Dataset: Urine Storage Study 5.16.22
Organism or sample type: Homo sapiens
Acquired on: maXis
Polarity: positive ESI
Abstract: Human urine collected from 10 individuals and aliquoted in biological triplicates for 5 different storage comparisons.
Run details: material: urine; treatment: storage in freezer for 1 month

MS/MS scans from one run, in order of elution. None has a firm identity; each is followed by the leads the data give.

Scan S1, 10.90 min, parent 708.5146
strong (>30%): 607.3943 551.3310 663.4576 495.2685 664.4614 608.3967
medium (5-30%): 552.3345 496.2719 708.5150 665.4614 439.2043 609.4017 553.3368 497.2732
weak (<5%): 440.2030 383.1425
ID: Tentative formulas, best first: C37H75NO9P+ 0.46. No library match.

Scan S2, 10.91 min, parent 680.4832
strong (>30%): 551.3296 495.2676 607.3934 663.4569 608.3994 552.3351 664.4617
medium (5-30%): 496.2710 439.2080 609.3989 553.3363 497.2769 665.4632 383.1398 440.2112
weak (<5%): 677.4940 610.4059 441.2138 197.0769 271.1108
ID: Ion formula probably C42H67NO4P+.

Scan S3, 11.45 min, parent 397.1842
strong (>30%): 209.0785 [C11H13O4+]
medium (5-30%): 397.1893 89.0562 123.0382 121.1015 [C9H13+] 114.0675 121.0643 [C8H9O+] 209.1145 [C12H17O3+]
ID: Ion formula probably C20H29O8+. A better scan would help confirm this. Confidence 0.65.
Possible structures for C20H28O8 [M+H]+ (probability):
  COC(=O)C=CC(=O)OC1OC2OC3(C)CCC4C(C)CCC(C1C)C24OO3 0.29
  not listed 0.71

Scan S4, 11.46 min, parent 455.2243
strong (>30%): 181.0844 [C10H13O3+] 193.0803 209.0771 [C9H14NaO4+] 267.1216 [C14H19O5+] 223.0902 237.1068 [C11H18NaO4+] 197.0775 [C8H14NaO4+] 251.1247 121.0629 [C8H9O+] 179.1027 [C9H16NaO2+] 137.0572 [C6H10NaO2+] 325.1621 205.0862 [C12H13O3+] 455.2296 123.0401 [C5H8NaO2+]
ID: Ion formula probably C21H36NaO9+. The call may need more than this one scan. Confidence 0.67.

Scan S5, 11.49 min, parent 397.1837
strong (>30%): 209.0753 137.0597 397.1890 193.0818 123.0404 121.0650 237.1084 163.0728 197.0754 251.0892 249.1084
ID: Ion formula probably C20H29O8+. A better scan would help confirm this. Some main peaks are unassigned, so the spectrum may be mixed.

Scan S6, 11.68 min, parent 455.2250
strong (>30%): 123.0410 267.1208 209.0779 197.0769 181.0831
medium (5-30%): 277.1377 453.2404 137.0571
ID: Tentative formulas, best first: C21H36NaO9+ 0.28. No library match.

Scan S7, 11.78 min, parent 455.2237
strong (>30%): 181.0842 [C10H13O3+] 197.0750 123.0432 [C7H7O2+] 177.0888 179.0645 209.0777 453.2053 138.0638 179.1032 [C9H16NaO2+] 251.1211 193.0809 [C9H14NaO3+] 267.1216 [C14H19O5+] 265.1439 455.2255 [C21H36NaO9+ (precursor)] 211.0985
ID: Ion formula probably C21H36NaO9+. The call may need more than this one scan. Confidence 0.62.

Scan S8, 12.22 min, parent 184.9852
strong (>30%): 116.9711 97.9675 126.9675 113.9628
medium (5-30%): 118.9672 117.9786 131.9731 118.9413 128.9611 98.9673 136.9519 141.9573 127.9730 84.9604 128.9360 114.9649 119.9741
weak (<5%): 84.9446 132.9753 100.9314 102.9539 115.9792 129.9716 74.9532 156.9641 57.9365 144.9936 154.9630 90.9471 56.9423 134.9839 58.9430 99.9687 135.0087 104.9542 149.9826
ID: Likely inorganic or metal-containing ion. A better scan would help confirm this. Confidence 0.78.

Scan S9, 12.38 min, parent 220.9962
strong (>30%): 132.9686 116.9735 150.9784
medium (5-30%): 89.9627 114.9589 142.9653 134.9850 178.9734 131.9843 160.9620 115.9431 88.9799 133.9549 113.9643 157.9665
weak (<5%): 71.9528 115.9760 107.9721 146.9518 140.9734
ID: Likely inorganic or metal-containing ion. Confidence 0.80.
